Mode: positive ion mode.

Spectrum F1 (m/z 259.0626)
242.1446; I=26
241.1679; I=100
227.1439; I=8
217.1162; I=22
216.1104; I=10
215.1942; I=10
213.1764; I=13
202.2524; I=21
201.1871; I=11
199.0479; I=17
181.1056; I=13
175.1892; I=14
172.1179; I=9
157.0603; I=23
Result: Unknown. Eluted at 5289 s.

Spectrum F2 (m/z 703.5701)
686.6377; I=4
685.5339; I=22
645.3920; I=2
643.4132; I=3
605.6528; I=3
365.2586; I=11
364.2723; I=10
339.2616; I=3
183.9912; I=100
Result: Ranked ion formulas (unconfirmed): C39H80N2O6P+ (score 0.20, explains 72%). Eluted at 5295 s.

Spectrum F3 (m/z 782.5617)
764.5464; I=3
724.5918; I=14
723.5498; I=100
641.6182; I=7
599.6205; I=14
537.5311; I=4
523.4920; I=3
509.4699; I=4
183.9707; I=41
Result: Tentatively the lipid PC 34:1 (C42H82NO8P, [M+Na]+). A better scan would help confirm this. Eluted at 5312 s.

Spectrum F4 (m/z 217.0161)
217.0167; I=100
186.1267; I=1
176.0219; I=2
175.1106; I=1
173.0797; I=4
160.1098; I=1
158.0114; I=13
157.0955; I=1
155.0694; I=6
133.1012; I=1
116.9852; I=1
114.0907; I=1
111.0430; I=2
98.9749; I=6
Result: Unknown. Eluted at 5331 s.

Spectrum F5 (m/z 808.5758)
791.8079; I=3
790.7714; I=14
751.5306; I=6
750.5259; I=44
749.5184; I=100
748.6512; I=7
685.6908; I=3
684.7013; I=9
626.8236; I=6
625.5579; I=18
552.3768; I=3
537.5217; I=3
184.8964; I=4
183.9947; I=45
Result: Best ion formula, uncertain: C44H84NNaO8P+. Another ion of the same compound would help confirm this. Some main peaks are unassigned, so the spectrum may be mixed. Eluted at 5356 s.

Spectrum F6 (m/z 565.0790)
548.2920; I=3
547.4285; I=30
546.4162; I=28
530.3492; I=5
529.4263; I=7
521.3398; I=4
507.3718; I=9
505.3334; I=11
502.5352; I=4
489.3762; I=3
477.3192; I=4
435.4622; I=4
370.9988; I=100 = C10H12O13P+
309.2484; I=3
Result: Tentatively dTDP-D-glucose, Cc1cn(C2CC(O)C(COP(=O)(O)OP(=O)(O)OC3OC(CO)C(O)C(O)C3O)O2)c(=O)[nH]c1=O or a related isomer (C16H26N2O16P2, [M+H]+). Eluted at 5358 s.
Candidates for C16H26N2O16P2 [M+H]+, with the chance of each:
0.56 dTDP-D-glucose, Cc1cn(C2CC(O)C(COP(=O)(O)OP(=O)(O)OC3OC(CO)C(O)C(O)C3O)O2)c(=O)[nH]c1=O
0.44 other

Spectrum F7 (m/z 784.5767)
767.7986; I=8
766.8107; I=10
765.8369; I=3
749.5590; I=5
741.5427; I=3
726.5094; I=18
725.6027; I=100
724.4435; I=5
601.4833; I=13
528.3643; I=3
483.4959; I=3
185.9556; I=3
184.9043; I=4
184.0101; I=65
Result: Best ion formula, uncertain: C42H84NNaO8P+. Another ion of the same compound would help confirm this. Eluted at 5359 s.

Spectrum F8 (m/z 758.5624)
741.7660; I=2
740.6605; I=7
700.5239; I=5 = C39H75NO7P+
699.6118; I=22
698.7742; I=5
698.0498; I=2
617.6211; I=2
576.1915; I=2
575.4771; I=4
503.0675; I=12
429.1353; I=5
280.9700; I=10
221.0576; I=3
184.0291; I=100
Result: Tentatively the lipid PC 34:2 (C42H80NO8P, [M+H]+). Eluted at 5374 s.

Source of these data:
Organism: Mus musculus
Preparation in this study: Modified Folch chloroform-methanol-water extraction; lipid layer in methanol; nanoUPLC HSS T3 column, 90 min gradient; Velos Orbitrap, HCD and CID, positive mode.
Strain: C57BL/6J
Method: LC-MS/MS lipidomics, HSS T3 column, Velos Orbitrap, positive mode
Material: lung
Data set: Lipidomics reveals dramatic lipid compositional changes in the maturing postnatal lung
